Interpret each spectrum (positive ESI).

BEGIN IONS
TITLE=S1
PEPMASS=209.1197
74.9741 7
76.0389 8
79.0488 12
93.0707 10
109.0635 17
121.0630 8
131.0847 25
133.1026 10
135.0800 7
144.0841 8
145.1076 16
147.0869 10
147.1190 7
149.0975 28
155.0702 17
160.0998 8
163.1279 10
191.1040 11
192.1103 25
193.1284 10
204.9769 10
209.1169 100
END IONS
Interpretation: Tentative composition C12H17O3+. This scan alone may not settle the call. RT 2.5 min.

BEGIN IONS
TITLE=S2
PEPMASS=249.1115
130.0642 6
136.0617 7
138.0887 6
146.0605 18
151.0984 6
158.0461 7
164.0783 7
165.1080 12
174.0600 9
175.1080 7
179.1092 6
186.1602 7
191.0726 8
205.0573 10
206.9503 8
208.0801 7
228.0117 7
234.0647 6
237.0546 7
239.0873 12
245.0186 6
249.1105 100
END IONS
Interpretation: Tentative composition C12H18NaO4+. Another ion of the same compound would help confirm this. RT 2.5 min.

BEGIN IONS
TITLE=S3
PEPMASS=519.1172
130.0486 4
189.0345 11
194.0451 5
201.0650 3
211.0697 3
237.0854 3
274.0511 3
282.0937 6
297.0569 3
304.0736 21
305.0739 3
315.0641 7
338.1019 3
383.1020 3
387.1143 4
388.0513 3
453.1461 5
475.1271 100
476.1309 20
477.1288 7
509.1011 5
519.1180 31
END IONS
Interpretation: Likely formula C20H24N4O9S ([M+Na]+, ion C20H24N4NaO9S+). Likely class: Carboxylic acids and derivatives. Another ion of the same compound would help confirm this. RT 2.6 min.
Annotated peaks: 519.1180 = C20H24N4NaO9S+ (precursor) | 475.1271 = C19H24N4NaO7S+ loss of CO2 | 194.0451 = C9H8NO4+

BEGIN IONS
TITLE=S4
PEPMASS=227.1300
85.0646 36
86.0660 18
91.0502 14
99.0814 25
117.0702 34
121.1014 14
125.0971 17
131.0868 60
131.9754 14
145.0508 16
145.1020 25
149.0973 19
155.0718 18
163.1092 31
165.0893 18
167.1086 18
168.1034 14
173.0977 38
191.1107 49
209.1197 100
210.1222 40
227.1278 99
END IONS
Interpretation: Ion formula C12H19O4+; adduct and structure open. This scan alone may not settle the call. RT 2.6 min.

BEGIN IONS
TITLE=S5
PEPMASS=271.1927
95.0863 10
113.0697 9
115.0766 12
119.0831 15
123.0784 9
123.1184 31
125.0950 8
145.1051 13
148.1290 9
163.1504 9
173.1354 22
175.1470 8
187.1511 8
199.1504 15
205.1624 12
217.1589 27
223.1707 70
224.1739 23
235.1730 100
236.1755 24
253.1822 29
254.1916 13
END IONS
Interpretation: Tentative composition C15H27O4+. This scan alone may not settle the call. RT 2.6 min.

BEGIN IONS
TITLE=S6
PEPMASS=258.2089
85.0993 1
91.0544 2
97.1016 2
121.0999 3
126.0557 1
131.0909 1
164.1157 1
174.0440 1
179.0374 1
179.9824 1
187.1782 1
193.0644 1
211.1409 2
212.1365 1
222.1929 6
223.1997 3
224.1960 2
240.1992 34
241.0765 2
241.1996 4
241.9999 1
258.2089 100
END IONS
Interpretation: Ion formula C14H28NO3+; adduct and structure open. This scan alone may not settle the call. RT 2.6 min.

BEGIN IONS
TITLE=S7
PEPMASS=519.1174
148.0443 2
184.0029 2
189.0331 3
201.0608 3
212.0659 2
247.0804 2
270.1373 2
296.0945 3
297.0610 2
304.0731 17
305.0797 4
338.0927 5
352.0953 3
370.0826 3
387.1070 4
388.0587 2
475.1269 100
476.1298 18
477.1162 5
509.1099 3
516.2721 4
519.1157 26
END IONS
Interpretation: Likely formula C20H24N4O9S ([M+Na]+, ion C20H24N4NaO9S+). Another ion of the same compound would help confirm this. RT 2.6 min.
Annotated peaks: 519.1157 = C20H24N4NaO9S+ (precursor) | 475.1269 = C19H24N4NaO7S+ loss of CO2

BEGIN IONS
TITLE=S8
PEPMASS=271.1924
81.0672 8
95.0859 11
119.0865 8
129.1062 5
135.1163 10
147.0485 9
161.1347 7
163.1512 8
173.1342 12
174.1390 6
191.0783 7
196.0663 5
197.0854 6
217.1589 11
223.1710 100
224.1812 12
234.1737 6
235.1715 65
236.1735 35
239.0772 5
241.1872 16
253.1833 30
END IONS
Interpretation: Tentative composition C15H27O4+. RT 2.6 min.
Annotated peaks: 235.1715 = C15H23O2+ loss of 2 H2O | 223.1710 = C14H23O2+ loss of CH4O2 | 217.1589 = C15H21O+ loss of 3 H2O | 173.1342 = C13H17+ loss of C2H10O4 | 135.1163 = C10H15+ | 119.0865 = C9H11+ | 95.0859 = C7H11+

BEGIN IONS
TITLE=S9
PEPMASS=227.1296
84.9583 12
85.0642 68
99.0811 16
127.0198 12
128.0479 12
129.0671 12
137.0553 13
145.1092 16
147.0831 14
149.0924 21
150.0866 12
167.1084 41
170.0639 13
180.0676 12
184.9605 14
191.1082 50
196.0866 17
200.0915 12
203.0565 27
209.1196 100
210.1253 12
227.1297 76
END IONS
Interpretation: Ion formula C12H19O4+; adduct and structure open. This scan alone may not settle the call. RT 2.6 min.

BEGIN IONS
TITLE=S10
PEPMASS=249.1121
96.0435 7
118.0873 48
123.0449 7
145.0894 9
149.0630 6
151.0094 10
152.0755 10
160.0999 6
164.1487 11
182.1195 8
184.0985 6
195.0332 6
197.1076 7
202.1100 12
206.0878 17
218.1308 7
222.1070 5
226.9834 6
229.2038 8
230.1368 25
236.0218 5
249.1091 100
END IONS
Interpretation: Tentative composition C12H18NaO4+. Another ion of the same compound would help confirm this. RT 2.6 min.

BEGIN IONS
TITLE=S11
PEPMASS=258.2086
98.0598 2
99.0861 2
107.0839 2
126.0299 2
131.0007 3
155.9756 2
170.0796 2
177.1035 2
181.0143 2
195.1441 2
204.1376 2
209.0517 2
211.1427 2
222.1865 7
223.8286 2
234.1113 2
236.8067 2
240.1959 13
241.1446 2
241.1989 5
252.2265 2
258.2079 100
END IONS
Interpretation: Ion formula C14H28NO3+; adduct and structure open. This scan alone may not settle the call. RT 2.6 min.

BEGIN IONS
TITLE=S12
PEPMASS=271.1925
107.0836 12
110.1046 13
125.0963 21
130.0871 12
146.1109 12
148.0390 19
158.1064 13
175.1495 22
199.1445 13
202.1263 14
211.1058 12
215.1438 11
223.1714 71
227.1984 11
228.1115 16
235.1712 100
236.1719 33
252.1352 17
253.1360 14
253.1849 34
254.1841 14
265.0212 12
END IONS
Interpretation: Tentative composition C15H27O4+. This scan alone may not settle the call. RT 2.6 min.

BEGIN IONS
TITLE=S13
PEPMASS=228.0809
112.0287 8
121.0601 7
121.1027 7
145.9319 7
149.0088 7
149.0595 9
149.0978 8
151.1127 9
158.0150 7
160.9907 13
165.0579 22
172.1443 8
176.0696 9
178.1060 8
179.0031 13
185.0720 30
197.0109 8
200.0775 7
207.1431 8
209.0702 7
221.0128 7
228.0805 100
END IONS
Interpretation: Small ions: 121.1027 C9H13+. Formula: undetermined. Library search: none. RT 2.7 min.

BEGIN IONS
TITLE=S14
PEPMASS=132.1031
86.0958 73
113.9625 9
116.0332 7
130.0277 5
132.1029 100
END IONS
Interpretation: Likely formula C6H13NO2 ([M+H]+, ion C6H14NO2+). Likely class: Carboxylic acids and derivatives. RT 2.7 min.
Possible structures for C6H13NO2 [M+H]+ (probability): Isoleucine, CCC(C)C(N)C(=O)O, p=0.30 | Leucine, CC(C)CC(N)C(=O)O, p=0.04 | other, p=0.66
Annotated peaks: 132.1029 = C6H14NO2+ (precursor) | 86.0958 = C5H12N+ loss of CH2O2

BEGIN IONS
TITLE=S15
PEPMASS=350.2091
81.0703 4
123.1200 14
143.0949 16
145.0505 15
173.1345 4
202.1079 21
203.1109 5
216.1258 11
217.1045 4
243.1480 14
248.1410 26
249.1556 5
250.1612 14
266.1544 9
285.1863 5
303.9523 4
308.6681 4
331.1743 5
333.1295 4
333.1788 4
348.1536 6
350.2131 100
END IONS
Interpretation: Small ions: 81.0703 C6H9+. Formula: undetermined. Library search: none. RT 2.8 min.

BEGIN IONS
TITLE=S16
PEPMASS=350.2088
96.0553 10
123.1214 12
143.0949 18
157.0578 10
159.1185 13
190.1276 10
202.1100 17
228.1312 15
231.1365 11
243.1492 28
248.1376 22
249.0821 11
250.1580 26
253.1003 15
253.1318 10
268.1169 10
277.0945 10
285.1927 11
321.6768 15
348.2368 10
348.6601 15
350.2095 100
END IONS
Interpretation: Tentative composition C18H28N3O4+. This scan alone may not settle the call. RT 2.8 min.
Possible structures for C18H27N3O4 [M+H]+ (probability): Leu-Ala-Phe, CC(C)CC(N)C(=O)NC(C)C(=O)NC(Cc1ccccc1)C(=O)O, p=0.11 | Ala-Leu-Phe, CC(C)CC(NC(=O)C(C)N)C(=O)NC(Cc1ccccc1)C(=O)O, p=0.08 | Ala-Ile-Phe, CCC(C)C(NC(=O)C(C)N)C(=O)NC(Cc1ccccc1)C(=O)O, p=0.08 | Ile-Ala-Phe, CCC(C)C(N)C(=O)NC(C)C(=O)NC(Cc1ccccc1)C(=O)O, p=0.07 | other, p=0.66
Annotated peaks: 350.2095 = C18H28N3O4+ (precursor) | 253.1318 = C16H17N2O+ loss of C2H11NO3 | 248.1376 = C13H18N3O2+ | 243.1492 = C15H19N2O+ | 159.1185 = C12H15+ | 96.0553 = C4H6N3+

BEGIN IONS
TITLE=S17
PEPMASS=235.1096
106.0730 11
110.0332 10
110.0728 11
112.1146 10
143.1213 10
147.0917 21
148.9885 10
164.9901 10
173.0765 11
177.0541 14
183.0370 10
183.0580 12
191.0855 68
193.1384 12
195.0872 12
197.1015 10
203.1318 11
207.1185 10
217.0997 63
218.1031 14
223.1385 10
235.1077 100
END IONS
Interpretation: Ion formula C12H15N2O3+; adduct and structure open. This scan alone may not settle the call. RT 2.8 min.

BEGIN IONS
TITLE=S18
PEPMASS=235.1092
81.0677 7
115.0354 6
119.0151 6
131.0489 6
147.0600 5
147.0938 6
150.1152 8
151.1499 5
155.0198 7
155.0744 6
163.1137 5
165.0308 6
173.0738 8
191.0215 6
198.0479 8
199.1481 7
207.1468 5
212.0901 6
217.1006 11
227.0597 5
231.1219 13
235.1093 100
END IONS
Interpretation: Tentative composition C12H15N2O3+. This scan alone may not settle the call. RT 2.9 min.

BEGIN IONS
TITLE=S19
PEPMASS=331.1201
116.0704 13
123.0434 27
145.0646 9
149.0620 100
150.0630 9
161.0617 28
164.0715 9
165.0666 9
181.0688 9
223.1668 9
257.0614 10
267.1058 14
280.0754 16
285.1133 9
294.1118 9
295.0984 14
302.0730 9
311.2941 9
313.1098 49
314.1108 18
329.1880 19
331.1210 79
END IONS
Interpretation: Ion formula C18H19O6+; adduct and structure open. This scan alone may not settle the call. RT 2.9 min.

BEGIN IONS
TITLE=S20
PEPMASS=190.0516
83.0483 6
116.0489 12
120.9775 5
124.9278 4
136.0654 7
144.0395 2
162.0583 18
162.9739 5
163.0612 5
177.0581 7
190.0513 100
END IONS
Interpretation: Tentative composition C10H8NO3+. This scan alone may not settle the call. RT 3.1 min.

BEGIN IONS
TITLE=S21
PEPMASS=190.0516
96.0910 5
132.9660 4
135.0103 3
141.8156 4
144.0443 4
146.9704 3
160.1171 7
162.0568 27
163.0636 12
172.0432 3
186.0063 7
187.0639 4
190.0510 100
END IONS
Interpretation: Ion formula C10H8NO3+; adduct and structure open. This scan alone may not settle the call. RT 3.1 min.

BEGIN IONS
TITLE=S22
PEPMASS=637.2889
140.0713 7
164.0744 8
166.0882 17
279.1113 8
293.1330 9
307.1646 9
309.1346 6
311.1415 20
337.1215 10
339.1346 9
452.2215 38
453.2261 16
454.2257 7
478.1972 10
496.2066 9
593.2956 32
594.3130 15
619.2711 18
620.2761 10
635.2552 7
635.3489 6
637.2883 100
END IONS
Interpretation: Likely formula C33H40N4O9 ([M+H]+, ion C33H41N4O9+). This scan alone may not settle the call. RT 3.1 min.
Annotated peaks: 637.2883 = C33H41N4O9+ (precursor) | 619.2711 = C33H39N4O8+ loss of H2O | 593.2956 = C32H41N4O7+ loss of CO2 | 307.1646 = C16H23N2O4+ | 140.0713 = C7H10NO2+

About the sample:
Organism: Mus musculus
Acquired on: maXis
Method: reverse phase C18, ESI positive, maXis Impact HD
Genotype: Cd8a knockout
Material: feces
Strain: C57Bl/6
Antibiotics: none
Time: 6 months
Extract: ethanol-water (9:1)
Health: obese, CD8KO
Treatment: normal chow diet
Title: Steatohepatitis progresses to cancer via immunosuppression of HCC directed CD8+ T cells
